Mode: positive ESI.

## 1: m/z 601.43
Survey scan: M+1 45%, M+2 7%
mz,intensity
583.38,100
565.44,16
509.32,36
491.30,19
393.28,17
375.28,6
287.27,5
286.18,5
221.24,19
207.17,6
Tentative composition C40H57O4+. This spectrum alone may not be enough to confirm it. Retention time: 45.6 min. Energy setting: 35.

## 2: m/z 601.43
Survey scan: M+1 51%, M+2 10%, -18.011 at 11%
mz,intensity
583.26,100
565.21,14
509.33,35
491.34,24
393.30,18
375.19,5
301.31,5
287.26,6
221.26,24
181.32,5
Tentative composition C40H57O4+. This spectrum alone may not be enough to confirm it. Retention time: 45.7 min. Energy setting: 35.

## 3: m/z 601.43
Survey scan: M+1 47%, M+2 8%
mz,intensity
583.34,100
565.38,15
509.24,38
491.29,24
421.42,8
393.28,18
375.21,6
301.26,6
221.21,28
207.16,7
Tentative composition C40H57O4+. This spectrum alone may not be enough to confirm it. Retention time: 45.7 min. Energy setting: 35.

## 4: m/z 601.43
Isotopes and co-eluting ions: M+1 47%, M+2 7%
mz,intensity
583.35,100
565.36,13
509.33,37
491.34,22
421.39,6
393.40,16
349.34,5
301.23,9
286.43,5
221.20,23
Tentative composition C40H57O4+. This spectrum alone may not be enough to confirm it. Retention time: 45.7 min. Energy setting: 35.

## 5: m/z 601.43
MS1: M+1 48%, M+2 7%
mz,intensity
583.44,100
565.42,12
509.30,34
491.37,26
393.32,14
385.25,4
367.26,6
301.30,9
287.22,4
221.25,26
Tentative composition C40H57O4+. This spectrum alone may not be enough to confirm it. Retention time: 45.8 min. Energy setting: 35.

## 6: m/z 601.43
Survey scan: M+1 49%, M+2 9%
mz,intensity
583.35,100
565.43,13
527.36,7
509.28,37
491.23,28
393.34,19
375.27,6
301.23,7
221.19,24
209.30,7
Tentative composition C40H57O4+. This spectrum alone may not be enough to confirm it. Retention time: 45.8 min. Energy setting: 35.

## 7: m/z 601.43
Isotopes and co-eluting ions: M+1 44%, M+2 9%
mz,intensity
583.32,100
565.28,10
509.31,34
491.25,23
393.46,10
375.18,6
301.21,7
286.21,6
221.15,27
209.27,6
Tentative composition C40H57O4+. This spectrum alone may not be enough to confirm it. Retention time: 45.8 min. Energy setting: 35.

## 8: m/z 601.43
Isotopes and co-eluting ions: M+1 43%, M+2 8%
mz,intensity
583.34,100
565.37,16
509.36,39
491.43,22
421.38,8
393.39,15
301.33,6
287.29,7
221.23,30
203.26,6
Tentative composition C40H57O4+. This spectrum alone may not be enough to confirm it. Retention time: 45.9 min. Energy setting: 35.

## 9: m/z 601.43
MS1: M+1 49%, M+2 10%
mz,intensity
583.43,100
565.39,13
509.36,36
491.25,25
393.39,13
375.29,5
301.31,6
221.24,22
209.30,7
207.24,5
Tentative composition C40H57O4+. This spectrum alone may not be enough to confirm it. Retention time: 45.9 min. Energy setting: 35.

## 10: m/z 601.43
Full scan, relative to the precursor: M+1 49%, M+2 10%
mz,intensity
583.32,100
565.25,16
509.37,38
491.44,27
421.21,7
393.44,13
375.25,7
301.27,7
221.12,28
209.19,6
Tentative composition C40H57O4+. This spectrum alone may not be enough to confirm it. Retention time: 45.9 min. Energy setting: 35.

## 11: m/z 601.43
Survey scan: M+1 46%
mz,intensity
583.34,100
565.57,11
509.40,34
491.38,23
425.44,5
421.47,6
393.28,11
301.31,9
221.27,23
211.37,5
Tentative composition C40H57O4+. This spectrum alone may not be enough to confirm it. Retention time: 46.0 min. Energy setting: 35.

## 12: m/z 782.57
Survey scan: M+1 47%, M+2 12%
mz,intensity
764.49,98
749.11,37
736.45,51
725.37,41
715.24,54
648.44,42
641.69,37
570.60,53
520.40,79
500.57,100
Tentative composition C44H81NO8P+. This spectrum alone may not be enough to confirm it. Retention time: 46.1 min. Energy setting: 35.

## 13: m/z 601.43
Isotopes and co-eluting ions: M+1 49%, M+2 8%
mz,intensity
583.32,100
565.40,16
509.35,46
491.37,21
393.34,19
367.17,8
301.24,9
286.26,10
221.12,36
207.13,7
Tentative composition C40H57O4+. This spectrum alone may not be enough to confirm it. Retention time: 46.1 min. Energy setting: 35.

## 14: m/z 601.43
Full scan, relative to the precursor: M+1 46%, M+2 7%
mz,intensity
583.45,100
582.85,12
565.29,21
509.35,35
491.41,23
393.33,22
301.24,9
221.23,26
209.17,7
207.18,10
Tentative composition C40H57O4+. This spectrum alone may not be enough to confirm it. Retention time: 46.1 min. Energy setting: 35.

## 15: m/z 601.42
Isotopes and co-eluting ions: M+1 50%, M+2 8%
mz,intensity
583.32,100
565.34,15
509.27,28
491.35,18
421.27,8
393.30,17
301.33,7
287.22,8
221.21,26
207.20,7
Tentative composition C40H57O4+. This spectrum alone may not be enough to confirm it. Retention time: 46.1 min. Energy setting: 35.

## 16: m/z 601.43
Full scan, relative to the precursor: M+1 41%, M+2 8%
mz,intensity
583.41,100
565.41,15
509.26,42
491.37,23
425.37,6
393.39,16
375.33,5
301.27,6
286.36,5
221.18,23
Tentative composition C40H57O4+. This spectrum alone may not be enough to confirm it. Retention time: 46.2 min. Energy setting: 35.

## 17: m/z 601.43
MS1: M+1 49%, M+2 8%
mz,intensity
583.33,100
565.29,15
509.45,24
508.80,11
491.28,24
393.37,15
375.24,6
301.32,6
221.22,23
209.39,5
Tentative composition C40H57O4+. This spectrum alone may not be enough to confirm it. Retention time: 46.2 min. Energy setting: 35.

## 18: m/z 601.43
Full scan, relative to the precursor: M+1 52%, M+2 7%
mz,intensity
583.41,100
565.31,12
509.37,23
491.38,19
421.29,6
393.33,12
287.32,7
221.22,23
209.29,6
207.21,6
Tentative composition C40H57O4+. This spectrum alone may not be enough to confirm it. Retention time: 46.2 min. Energy setting: 35.

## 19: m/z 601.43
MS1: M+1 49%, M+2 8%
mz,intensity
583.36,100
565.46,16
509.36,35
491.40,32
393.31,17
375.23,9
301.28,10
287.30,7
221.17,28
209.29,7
Tentative composition C40H57O4+. This spectrum alone may not be enough to confirm it. Retention time: 46.3 min. Energy setting: 35.

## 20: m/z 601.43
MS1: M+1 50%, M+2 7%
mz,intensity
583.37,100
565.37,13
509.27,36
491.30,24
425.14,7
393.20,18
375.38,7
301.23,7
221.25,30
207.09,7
Tentative composition C40H57O4+. This spectrum alone may not be enough to confirm it. Retention time: 46.3 min. Energy setting: 35.

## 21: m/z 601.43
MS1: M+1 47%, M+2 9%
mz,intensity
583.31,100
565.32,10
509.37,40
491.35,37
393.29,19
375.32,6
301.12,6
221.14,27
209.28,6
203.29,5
Tentative composition C40H57O4+. This spectrum alone may not be enough to confirm it. Retention time: 46.3 min. Energy setting: 35.

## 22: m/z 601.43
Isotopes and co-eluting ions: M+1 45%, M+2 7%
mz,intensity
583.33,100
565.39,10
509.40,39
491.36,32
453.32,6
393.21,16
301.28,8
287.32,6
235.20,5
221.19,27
Tentative composition C40H57O4+. This spectrum alone may not be enough to confirm it. Retention time: 46.4 min. Energy setting: 35.

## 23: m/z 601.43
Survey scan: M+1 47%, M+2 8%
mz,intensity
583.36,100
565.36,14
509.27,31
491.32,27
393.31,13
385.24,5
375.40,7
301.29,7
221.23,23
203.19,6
Tentative composition C40H57O4+. This spectrum alone may not be enough to confirm it. Retention time: 46.4 min. Energy setting: 35.

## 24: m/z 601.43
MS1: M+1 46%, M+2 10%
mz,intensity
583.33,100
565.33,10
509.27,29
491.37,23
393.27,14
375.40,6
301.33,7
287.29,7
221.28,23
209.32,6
Tentative composition C40H57O4+. This spectrum alone may not be enough to confirm it. Retention time: 46.4 min. Energy setting: 35.

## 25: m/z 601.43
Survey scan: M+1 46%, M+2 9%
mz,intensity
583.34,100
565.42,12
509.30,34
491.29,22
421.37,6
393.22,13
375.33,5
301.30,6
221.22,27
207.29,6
Tentative composition C40H57O4+. This spectrum alone may not be enough to confirm it. Retention time: 46.5 min. Energy setting: 35.

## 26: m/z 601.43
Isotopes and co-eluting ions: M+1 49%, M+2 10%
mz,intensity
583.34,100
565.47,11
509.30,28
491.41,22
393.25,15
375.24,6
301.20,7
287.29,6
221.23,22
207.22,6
Tentative composition C40H57O4+. This spectrum alone may not be enough to confirm it. Retention time: 46.5 min. Energy setting: 35.

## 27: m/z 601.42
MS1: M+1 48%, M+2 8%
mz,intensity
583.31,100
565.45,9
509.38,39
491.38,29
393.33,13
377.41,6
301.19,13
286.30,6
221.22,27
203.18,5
Tentative composition C40H57O4+. This spectrum alone may not be enough to confirm it. Retention time: 46.5 min. Energy setting: 35.

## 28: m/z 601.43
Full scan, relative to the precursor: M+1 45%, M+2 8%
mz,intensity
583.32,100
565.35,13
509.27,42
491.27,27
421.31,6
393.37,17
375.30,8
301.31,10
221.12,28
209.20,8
Tentative composition C40H57O4+. This spectrum alone may not be enough to confirm it. Retention time: 46.6 min. Energy setting: 35.

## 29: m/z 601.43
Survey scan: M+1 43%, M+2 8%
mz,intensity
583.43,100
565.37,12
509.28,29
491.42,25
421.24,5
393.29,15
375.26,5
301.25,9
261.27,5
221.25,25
Tentative composition C40H57O4+. This spectrum alone may not be enough to confirm it. Retention time: 46.6 min. Energy setting: 35.

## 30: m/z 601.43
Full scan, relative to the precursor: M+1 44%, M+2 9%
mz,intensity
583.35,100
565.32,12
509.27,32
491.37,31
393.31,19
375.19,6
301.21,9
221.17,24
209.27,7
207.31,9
Tentative composition C40H57O4+. This spectrum alone may not be enough to confirm it. Retention time: 46.6 min. Energy setting: 35.

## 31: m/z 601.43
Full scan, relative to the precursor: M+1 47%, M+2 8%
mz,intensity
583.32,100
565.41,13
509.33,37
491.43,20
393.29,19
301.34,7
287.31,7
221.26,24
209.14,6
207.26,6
Tentative composition C40H57O4+. This spectrum alone may not be enough to confirm it. Retention time: 46.7 min. Energy setting: 35.

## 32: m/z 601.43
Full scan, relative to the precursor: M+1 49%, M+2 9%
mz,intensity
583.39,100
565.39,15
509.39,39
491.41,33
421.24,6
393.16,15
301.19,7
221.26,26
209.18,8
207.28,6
Tentative composition C40H57O4+. This spectrum alone may not be enough to confirm it. Retention time: 46.7 min. Energy setting: 35.

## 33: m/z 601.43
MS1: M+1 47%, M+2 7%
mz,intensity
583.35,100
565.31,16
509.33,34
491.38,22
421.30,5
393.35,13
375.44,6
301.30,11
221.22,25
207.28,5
Tentative composition C40H57O4+. This spectrum alone may not be enough to confirm it. Retention time: 46.7 min. Energy setting: 35.

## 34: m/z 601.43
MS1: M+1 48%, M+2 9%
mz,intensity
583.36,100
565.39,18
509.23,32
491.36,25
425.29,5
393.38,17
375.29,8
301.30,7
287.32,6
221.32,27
Tentative composition C40H57O4+. This spectrum alone may not be enough to confirm it. Retention time: 46.8 min. Energy setting: 35.

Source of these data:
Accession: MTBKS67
